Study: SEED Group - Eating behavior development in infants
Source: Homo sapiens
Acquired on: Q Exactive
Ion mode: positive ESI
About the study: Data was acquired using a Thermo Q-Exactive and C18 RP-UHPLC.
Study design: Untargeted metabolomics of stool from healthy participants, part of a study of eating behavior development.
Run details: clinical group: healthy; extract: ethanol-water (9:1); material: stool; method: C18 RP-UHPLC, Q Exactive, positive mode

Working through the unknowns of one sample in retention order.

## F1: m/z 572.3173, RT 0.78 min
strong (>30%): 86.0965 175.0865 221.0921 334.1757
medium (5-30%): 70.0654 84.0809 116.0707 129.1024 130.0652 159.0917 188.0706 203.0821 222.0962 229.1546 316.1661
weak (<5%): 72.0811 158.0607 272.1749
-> Low-mass fragments fit 159.0917 C10H11N2+, 130.0652 C9H8N+, 129.1024 C6H13N2O+, 116.0707 C5H10NO2+, 86.0965 C5H12N+, 84.0809 C5H10N+, 70.0654 C4H8N+. Possible markers: 86.0965 (leucine or isoleucine immonium), 70.0654 (proline immonium). Candidate ion formulas, none certain: C27H46N3O10+, score 0.19. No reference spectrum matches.

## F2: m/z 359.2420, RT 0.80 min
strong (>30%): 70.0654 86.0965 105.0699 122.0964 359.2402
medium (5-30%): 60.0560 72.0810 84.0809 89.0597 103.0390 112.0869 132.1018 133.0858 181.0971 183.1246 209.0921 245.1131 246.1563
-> Low-mass fragments fit 133.0858 C6H13O3+, 132.1018 C6H14NO2+, 122.0964 C8H12N+, 112.0869 C5H10N3+, 105.0699 C8H9+, 103.0390 C4H7O3+, 89.0597 C4H9O2+, 86.0965 C5H12N+, 84.0809 C5H10N+, 72.0810 C4H10N+, 70.0654 C4H8N+. Possible markers: 89.0597 (polyethylene glycol unit), 86.0965 (leucine or isoleucine immonium), 70.0654 (proline immonium). No confident formula. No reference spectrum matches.

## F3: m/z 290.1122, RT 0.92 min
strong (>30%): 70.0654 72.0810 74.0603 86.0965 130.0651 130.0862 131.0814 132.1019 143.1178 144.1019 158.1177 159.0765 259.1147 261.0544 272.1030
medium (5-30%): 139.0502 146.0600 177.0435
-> Mass differences fit H2O to 272.1030. Candidate ion formulas, none certain: C14H16N3O4+, score 0.73. If right, neutral C14H15N3O4, [M+H]+. If C14H16N3O4+: main product ions: 272.1030 C14H14N3O3+, 159.0765 C6H11N2O3+, 146.0600 C9H8NO+, 139.0502 C6H7N2O2+, 131.0814 C5H11N2O2+, 130.0862 C6H12NO2+, 130.0651 C9H8N+, 74.0603 C3H8NO+, 72.0810 C4H10N+, 70.0654 C4H8N+. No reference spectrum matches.

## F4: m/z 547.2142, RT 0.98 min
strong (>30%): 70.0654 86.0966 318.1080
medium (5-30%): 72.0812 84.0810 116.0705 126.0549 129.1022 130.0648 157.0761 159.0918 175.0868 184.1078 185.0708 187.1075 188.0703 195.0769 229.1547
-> Low-mass fragments fit 159.0918 C10H11N2+, 157.0761 C10H9N2+, 130.0648 C9H8N+, 129.1022 C6H13N2O+, 126.0549 C6H8NO2+, 116.0705 C5H10NO2+, 86.0966 C5H12N+, 84.0810 C5H10N+, 72.0812 C4H10N+, 70.0654 C4H8N+. Possible markers: 86.0966 (leucine or isoleucine immonium), 70.0654 (proline immonium). No confident formula. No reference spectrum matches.

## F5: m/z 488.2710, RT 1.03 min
strong (>30%): 70.0655 [C4H8N+] 86.0965 [C5H12N+] 187.1078 [C8H15N2O3+]
medium (5-30%): 72.0811 [C4H10N+] 84.0446 [C4H6NO+] 84.0809 [C5H10N+] 110.0714 [C5H8N3+] 116.0707 [C5H10NO2+] 129.1024 [C6H13N2O+] 147.1131 [C6H15N2O2+] 157.0974 [C7H13N2O2+] 185.0921 [C8H13N2O3+] 197.1281 [C10H17N2O2+] 203.1027 [C8H15N2O4+] 215.1395 [C10H19N2O3+] 229.1549 [C11H21N2O3+] 245.1127 [C10H17N2O5+] 274.1394 [C11H20N3O5+]
-> Best ion formula, uncertain: C21H38N5O8+. (p = 0.59)

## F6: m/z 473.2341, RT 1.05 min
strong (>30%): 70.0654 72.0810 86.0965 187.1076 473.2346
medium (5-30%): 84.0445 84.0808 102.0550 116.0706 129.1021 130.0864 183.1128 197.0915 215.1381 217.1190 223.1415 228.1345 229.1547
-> Low-mass fragments fit 130.0864 C6H12NO2+, 129.1021 C6H13N2O+, 116.0706 C5H10NO2+, 102.0550 C4H8NO2+, 86.0965 C5H12N+, 84.0808 C5H10N+, 84.0445 C4H6NO+, 72.0810 C4H10N+, 70.0654 C4H8N+. Possible markers: 86.0965 (leucine or isoleucine immonium), 84.0808 (lysine or pipecolate immonium), 70.0654 (proline immonium). Candidate ion formulas, none certain: C18H37N2O12+, score 0.21. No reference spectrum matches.

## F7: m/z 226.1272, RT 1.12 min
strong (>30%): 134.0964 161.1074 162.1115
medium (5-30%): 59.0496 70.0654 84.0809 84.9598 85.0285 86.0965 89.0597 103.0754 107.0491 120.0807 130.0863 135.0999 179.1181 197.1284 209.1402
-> Low-mass fragments fit 134.0964 C9H12N+, 120.0807 C8H10N+, 107.0491 C7H7O+, 103.0754 C5H11O2+, 89.0597 C4H9O2+, 86.0965 C5H12N+, 84.0809 C5H10N+, 70.0654 C4H8N+, 59.0496 C3H7O+. Possible markers: 84.0809 (lysine or pipecolate immonium). No confident formula. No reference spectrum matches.

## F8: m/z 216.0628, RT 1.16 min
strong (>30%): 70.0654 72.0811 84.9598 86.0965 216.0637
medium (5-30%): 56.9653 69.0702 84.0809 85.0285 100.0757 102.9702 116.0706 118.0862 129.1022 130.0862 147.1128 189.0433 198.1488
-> Ion formula C10H11NNaO3+; adduct and structure open. Another ion of the same compound would help confirm this.

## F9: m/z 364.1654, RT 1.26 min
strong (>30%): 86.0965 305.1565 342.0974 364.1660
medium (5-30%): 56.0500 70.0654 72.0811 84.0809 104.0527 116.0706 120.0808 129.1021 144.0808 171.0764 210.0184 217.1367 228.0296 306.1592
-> Low-mass fragments fit 171.0764 C7H11N2O3+, 144.0808 C10H10N+, 129.1021 C6H13N2O+, 120.0808 C8H10N+, 116.0706 C5H10NO2+, 86.0965 C5H12N+, 84.0809 C5H10N+, 72.0811 C4H10N+, 70.0654 C4H8N+, 56.0500 C3H6N+. Possible markers: 120.0808 (phenylalanine immonium), 86.0965 (leucine or isoleucine immonium), 84.0809 (lysine or pipecolate immonium). No confident formula. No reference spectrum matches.

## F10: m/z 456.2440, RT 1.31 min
strong (>30%): 70.0654 [C4H8N+] 86.0965 [C5H12N+] 110.0713 [C5H8N3+] 136.0759 [C8H10NO+] 144.0806 [C10H10N+] 164.1072 [C10H14NO+] 166.1228 [C10H16NO+] 169.0971 [C8H13N2O2+] 197.0923 [C9H13N2O3+] 373.1762 421.2072 [C20H29N4O6+ (H2O + NH3 lost)]
medium (5-30%): 72.0810 [C4H10N+] 84.0809 [C5H10N+] 179.0817 [C9H11N2O2+] 211.1206 [C11H17NO3+•] 228.0979 [C9H14N3O4+] 229.1549 [C11H21N2O3+] 343.1623
-> Best ion formula, uncertain: C20H34N5O7+. The call may need more than this one scan. (p = 0.66)

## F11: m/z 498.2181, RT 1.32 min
strong (>30%): 70.0654 [C4H8N+] 74.0603 [C3H8NO+] 84.0445 [C4H6NO+] 120.0807 [C8H10N+] 159.0766 [C6H11N2O3+] 166.0863 [C9H12NO2+] 223.1075 [C11H15N2O3+]
medium (5-30%): 60.0448 [C2H6NO+] 86.0965 [C5H12N+] 129.0659 [C5H9N2O2+] 141.0661 [C6H9N2O2+] 147.0766 [C5H11N2O3+] 157.0607 [C6H9N2O3+] 177.1021 [C10H13N2O+] 258.1082 [C10H16N3O5+] 306.1446 [C15H20N3O4+] 315.1279 324.1552 [C15H22N3O5+]
-> Best ion formula, uncertain: C21H32N5O9+. (p = 0.55)

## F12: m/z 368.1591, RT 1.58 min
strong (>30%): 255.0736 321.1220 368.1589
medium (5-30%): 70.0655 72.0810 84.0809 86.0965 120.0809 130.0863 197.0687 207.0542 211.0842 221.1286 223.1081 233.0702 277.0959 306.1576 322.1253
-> Mass differences fit C3H9NO2 to 277.0959. Low-mass fragments fit 130.0863 C6H12NO2+, 120.0809 C8H10N+, 86.0965 C5H12N+, 84.0809 C5H10N+, 72.0810 C4H10N+, 70.0655 C4H8N+. Possible markers: 120.0809 (phenylalanine immonium), 86.0965 (leucine or isoleucine immonium), 84.0809 (lysine or pipecolate immonium). No confident formula. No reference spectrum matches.

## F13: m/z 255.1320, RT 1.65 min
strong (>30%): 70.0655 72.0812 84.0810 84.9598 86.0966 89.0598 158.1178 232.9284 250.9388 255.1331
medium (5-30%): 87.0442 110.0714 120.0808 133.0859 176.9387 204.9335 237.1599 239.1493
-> Low-mass fragments fit 158.1178 C8H16NO2+, 133.0859 C6H13O3+, 89.0598 C4H9O2+, 87.0442 C4H7O2+, 86.0966 C5H12N+, 84.0810 C5H10N+, 72.0812 C4H10N+, 70.0655 C4H8N+. Possible markers: 133.0859 (polyethylene glycol unit), 89.0598 (polyethylene glycol unit), 86.0966 (leucine or isoleucine immonium). No confident formula. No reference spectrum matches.

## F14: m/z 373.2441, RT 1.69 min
strong (>30%): 86.0966 [C5H12N+]
medium (5-30%): 70.0655 [C4H8N+] 72.0811 [C4H10N+] 84.0809 [C5H10N+] 89.0598 110.0714 [C5H8N3+] 129.1022 [C6H13N2O+] 133.0860 152.0683 157.1336 [C8H17N2O+] 161.0922 [C6H13N2O3+] 171.1128 [C8H15N2O2+] 199.1806 [C11H23N2O+] 227.1755 [C12H23N2O2+]
weak (<5%): 116.0707 [C5H10NO2+] 144.0655 [C6H10NO3+] 171.1493 [C9H19N2O+] 203.1396 [C9H19N2O3+]
-> Ion C17H33N4O5+, likely [M+H]+ of C17H32N4O5; structure open. Likely class: Polypeptides. (p = 0.90).
Candidates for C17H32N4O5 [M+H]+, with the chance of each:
- CCC(C)C(NC(=O)C(C)NC(=O)C(N)C(C)C)C(=O)NC(C)C(=O)O, p=0.09
- CCC(C)C(NC(=O)C(NC(=O)C(C)N)C(C)C)C(=O)NC(C)C(=O)O, p=0.06
- CCC(C)C(NC(=O)CN)C(=O)NC(CC(C)C)C(=O)NC(C)C(=O)O, p=0.05
- none of these, p=0.80

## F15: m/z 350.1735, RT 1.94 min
strong (>30%): 70.0654 [C4H8N+] 84.0809 [C5H10N+] 86.0965 [C5H12N+] 173.1285 [C8H17N2O2+] 222.1490 [C13H20NO2+]
medium (5-30%): 60.0448 [C2H6NO+] 87.0553 [C3H7N2O+] 104.0528 [C4H10NS+] 120.0806 [C8H10N+] 128.1071 [C7H14NO+] 130.0863 [C6H12NO2+] 150.0584 [C5H12NO2S+] 157.0972 [C7H13N2O2+] 185.0920 [C8H13N2O3+] 190.1439 [C9H20NO3+] 201.1233 [C9H17N2O3+] 204.1384 [C13H18NO+] 263.1391 [C14H19N2O3+ (H9NO2S lost)]
-> Ion C14H28N3O5S+, likely [M+H]+ of C14H27N3O5S; structure open. (p = 0.97).
Candidates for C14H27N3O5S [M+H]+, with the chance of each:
- Ser-Ile-Met, CCC(C)C(NC(=O)C(N)CO)C(=O)NC(CCSC)C(=O)O, p=0.30
- Ser-Leu-Met, CSCCC(NC(=O)C(CC(C)C)NC(=O)C(N)CO)C(=O)O, p=0.16
- none of these, p=0.54

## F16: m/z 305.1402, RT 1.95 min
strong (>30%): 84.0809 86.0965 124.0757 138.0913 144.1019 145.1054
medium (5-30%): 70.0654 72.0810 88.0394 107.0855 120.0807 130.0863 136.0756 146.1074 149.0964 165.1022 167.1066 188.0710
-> Low-mass fragments fit 165.1022 C9H13N2O+, 149.0964 C10H13O+, 138.0913 C8H12NO+, 136.0756 C8H10NO+, 124.0757 C7H10NO+, 120.0807 C8H10N+, 107.0855 C8H11+, 88.0394 C3H6NO2+, 86.0965 C5H12N+, 84.0809 C5H10N+, 72.0810 C4H10N+, 70.0654 C4H8N+. Possible markers: 86.0965 (leucine or isoleucine immonium), 84.0809 (lysine or pipecolate immonium), 70.0654 (proline immonium). No confident formula. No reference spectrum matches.

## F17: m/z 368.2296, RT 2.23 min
strong (>30%): 84.0809 [C5H10N+] 110.0713 [C5H8N3+] 209.1400 [C10H17N4O+]
medium (5-30%): 70.0654 [C4H8N+] 72.0811 [C4H10N+] 86.0965 [C5H12N+] 120.0808 [C8H10N+] 129.1023 [C6H13N2O+] 130.0864 [C6H12NO2+] 138.0661 [C6H8N3O+] 164.1185 [C9H14N3+] 178.1340 [C10H16N3+] 223.1556 [C11H19N4O+] 237.1350 [C11H17N4O2+] 251.1499 [C12H19N4O2+] 289.0968 307.1759 [C15H23N4O3+ (C2H7NO lost)] 368.2248 [precursor]
-> Ion C17H30N5O4+, likely [M+H]+ of C17H29N5O4; structure open. (p = 0.96).
Candidates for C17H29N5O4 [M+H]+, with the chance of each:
- CCC(C)C(NC(=O)C(NC(=O)C(N)Cc1cnc[nH]1)C(C)C)C(=O)O, p=0.17
- CC(C)CC(NC(=O)C(NC(=O)C(N)Cc1cnc[nH]1)C(C)C)C(=O)O, p=0.06
- none of these, p=0.77

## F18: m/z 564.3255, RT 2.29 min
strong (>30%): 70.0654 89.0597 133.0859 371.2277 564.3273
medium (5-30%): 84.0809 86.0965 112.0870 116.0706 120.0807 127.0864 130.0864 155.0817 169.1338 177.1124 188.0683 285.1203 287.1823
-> Low-mass fragments fit 169.1338 C9H17N2O+, 155.0817 C7H11N2O2+, 133.0859 C6H13O3+, 130.0864 C6H12NO2+, 120.0807 C8H10N+, 116.0706 C5H10NO2+, 112.0870 C5H10N3+, 89.0597 C4H9O2+, 86.0965 C5H12N+, 84.0809 C5H10N+, 70.0654 C4H8N+. Possible markers: 133.0859 (polyethylene glycol unit), 89.0597 (polyethylene glycol unit), 86.0965 (leucine or isoleucine immonium). No confident formula. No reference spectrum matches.

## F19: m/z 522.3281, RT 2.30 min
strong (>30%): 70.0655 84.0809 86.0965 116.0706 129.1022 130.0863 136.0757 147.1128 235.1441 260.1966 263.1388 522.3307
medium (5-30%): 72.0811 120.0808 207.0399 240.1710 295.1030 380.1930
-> Low-mass fragments fit 147.1128 C6H15N2O2+, 136.0757 C8H10NO+, 130.0863 C6H12NO2+, 129.1022 C6H13N2O+, 120.0808 C8H10N+, 116.0706 C5H10NO2+, 86.0965 C5H12N+, 84.0809 C5H10N+, 72.0811 C4H10N+, 70.0655 C4H8N+. Possible markers: 136.0757 (tyrosine immonium), 86.0965 (leucine or isoleucine immonium), 84.0809 (lysine or pipecolate immonium). Candidate ion formulas, none certain: C26H44N5O6+, score 0.16. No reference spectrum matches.

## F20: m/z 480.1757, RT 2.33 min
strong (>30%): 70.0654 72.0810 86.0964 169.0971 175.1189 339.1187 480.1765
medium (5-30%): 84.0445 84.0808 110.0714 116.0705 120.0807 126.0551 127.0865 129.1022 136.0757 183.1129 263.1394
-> Low-mass fragments fit 169.0971 C8H13N2O2+, 136.0757 C8H10NO+, 129.1022 C6H13N2O+, 127.0865 C6H11N2O+, 126.0551 C6H8NO2+, 120.0807 C8H10N+, 116.0705 C5H10NO2+, 110.0714 C5H8N3+, 86.0964 C5H12N+, 84.0808 C5H10N+, 84.0445 C4H6NO+, 72.0810 C4H10N+, 70.0654 C4H8N+. Possible markers: 136.0757 (tyrosine immonium), 120.0807 (phenylalanine immonium), 86.0964 (leucine or isoleucine immonium). Candidate ion formulas, none certain: C17H30N5O9S+, score 0.15. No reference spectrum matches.

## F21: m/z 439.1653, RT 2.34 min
strong (>30%): 60.0448 [C2H6NO+] 70.0654 [C4H8N+] 86.0965 [C5H12N+] 110.0713 [C5H8N3+] 130.0652 [C9H8N+] 136.0757 [C8H10NO+] 137.0709 [C7H9N2O+] 227.0819
medium (5-30%): 84.0809 [C5H10N+] 157.0760 [C10H9N2+] 175.0866 [C10H11N2O+] 249.0869 [C12H13N2O4+] 255.0762 262.1182 [C13H16N3O3+] 290.1129 [C14H16N3O4+] 291.1087 [C13H15N4O4+] 326.1458 [C15H22N2O6+•] 380.1816 [C18H26N3O6+ (CHNS lost)]
-> Ion C19H27N4O6S+, likely [M+H]+ of C19H26N4O6S; structure open. (p = 0.85).
Candidates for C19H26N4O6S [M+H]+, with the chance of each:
- CSCCC(NC(=O)C(CC1(O)C=Nc2ccccc21)NC(=O)C(N)CO)C(=O)O (in silico), p=0.12
- none of these, p=0.88

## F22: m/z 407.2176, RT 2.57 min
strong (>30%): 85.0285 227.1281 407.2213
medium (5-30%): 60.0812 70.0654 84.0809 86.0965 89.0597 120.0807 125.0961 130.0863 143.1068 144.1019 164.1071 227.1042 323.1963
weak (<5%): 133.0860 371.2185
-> Low-mass fragments fit 164.1071 C10H14NO+, 144.1019 C7H14NO2+, 143.1068 C8H15O2+, 130.0863 C6H12NO2+, 125.0961 C8H13O+, 120.0807 C8H10N+, 89.0597 C4H9O2+, 86.0965 C5H12N+, 85.0285 C4H5O2+, 84.0809 C5H10N+, 70.0654 C4H8N+, 60.0812 C3H10N+. Possible markers: 86.0965 (leucine or isoleucine immonium), 85.0285 (the acylcarnitine marker). Candidate ion formulas, none certain: C21H31N2O6+, score 0.45. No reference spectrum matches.

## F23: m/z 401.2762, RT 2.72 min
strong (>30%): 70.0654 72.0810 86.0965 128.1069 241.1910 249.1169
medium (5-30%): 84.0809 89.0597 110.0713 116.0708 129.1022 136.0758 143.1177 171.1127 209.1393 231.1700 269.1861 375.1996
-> Low-mass fragments fit 136.0758 C8H10NO+, 129.1022 C6H13N2O+, 128.1069 C7H14NO+, 116.0708 C5H10NO2+, 110.0713 C5H8N3+, 89.0597 C4H9O2+, 86.0965 C5H12N+, 84.0809 C5H10N+, 72.0810 C4H10N+, 70.0654 C4H8N+. Possible markers: 110.0713 (histidine immonium), 89.0597 (polyethylene glycol unit), 86.0965 (leucine or isoleucine immonium). No confident formula. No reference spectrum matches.

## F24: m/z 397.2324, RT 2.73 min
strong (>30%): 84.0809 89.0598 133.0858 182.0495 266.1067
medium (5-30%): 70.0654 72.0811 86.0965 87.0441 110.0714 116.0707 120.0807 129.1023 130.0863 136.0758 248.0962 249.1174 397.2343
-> Low-mass fragments fit 136.0758 C8H10NO+, 133.0858 C6H13O3+, 130.0863 C6H12NO2+, 129.1023 C6H13N2O+, 120.0807 C8H10N+, 116.0707 C5H10NO2+, 110.0714 C5H8N3+, 89.0598 C4H9O2+, 87.0441 C4H7O2+, 86.0965 C5H12N+, 84.0809 C5H10N+, 72.0811 C4H10N+, 70.0654 C4H8N+. Possible markers: 133.0858 (polyethylene glycol unit), 89.0598 (polyethylene glycol unit), 86.0965 (leucine or isoleucine immonium). No confident formula. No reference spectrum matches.

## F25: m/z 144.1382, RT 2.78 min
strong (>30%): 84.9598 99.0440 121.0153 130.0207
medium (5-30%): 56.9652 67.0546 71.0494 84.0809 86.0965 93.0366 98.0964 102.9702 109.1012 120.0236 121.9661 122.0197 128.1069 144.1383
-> Ion formula C8H18NO+; adduct and structure open. Much of the strong signal is not assigned to this ion.
